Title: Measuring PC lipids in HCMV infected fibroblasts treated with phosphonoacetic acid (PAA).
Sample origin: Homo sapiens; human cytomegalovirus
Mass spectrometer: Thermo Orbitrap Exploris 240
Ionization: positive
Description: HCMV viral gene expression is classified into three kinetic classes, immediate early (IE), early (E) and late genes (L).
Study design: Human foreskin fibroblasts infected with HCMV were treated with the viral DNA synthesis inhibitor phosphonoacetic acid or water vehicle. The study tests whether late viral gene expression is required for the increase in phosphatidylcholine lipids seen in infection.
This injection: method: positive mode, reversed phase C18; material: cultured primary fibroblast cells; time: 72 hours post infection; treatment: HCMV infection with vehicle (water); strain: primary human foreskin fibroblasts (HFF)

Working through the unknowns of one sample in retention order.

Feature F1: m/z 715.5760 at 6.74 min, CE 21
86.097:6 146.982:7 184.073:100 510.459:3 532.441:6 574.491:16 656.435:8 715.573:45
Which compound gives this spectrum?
Probably SM 35:2;O2, C40H79N2O6P, as [M+H]+. Confidence 0.86.
Annotated peaks: 86.097 = C5H12N+; 184.073 = C5H15NO4P+; 715.573 = C40H80N2O6P+ (precursor)

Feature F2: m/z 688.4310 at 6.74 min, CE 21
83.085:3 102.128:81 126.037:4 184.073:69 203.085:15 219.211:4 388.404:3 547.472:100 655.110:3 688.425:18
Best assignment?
Ranked ion formulas (unconfirmed): C37H64NNaO7P+ (85% of fragment height).

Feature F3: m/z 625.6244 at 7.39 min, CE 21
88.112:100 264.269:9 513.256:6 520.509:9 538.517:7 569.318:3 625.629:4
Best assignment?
Ranked ion formulas (unconfirmed): C39H81N2O3+ (48% of fragment height). If right, neutral C39H80N2O3, [M+H]+. If C39H81N2O3+: peaks explained: 264.269 C18H34N+, 88.112 C5H14N+.

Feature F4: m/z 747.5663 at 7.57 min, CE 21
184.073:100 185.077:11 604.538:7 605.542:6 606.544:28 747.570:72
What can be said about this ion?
Ranked ion formulas (unconfirmed): C40H80N2O8P+ (92% of fragment height).

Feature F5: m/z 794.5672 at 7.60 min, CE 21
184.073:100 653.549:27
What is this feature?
Best ion formula, uncertain: C43H82NNaO8P+. Likely class: Glycerophospholipids. This ion alone may not settle the call. Confidence 0.88. The spectrum may be mixed.

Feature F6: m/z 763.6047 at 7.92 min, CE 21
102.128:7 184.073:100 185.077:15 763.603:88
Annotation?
A weak lead: PC 34:0, C42H84NO8P, [M+H]+. What was isolated is the M+1 isotope of that ion. Confidence 0.61.

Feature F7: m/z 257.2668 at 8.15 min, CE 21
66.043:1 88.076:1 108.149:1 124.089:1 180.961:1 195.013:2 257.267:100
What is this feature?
Best ion formula, uncertain: C16H34NO+. What was isolated is the M+1 isotope of that ion.

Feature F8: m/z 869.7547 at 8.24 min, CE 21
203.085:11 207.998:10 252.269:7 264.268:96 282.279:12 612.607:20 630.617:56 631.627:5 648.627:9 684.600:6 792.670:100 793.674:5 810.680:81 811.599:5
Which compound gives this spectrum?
Probably HexCer 45:2;O2, C51H97NO8, as [M+NH4]+. Confidence 0.75.
Annotated peaks: 203.085 = C16H11+; 252.269 = C17H34N+; 264.268 = C18H34N+; 282.279 = C18H36NO+; 630.617 = C42H80NO2+; 648.627 = C42H82NO3+; 792.670 = C48H90NO7+; 810.680 = C48H92NO8+
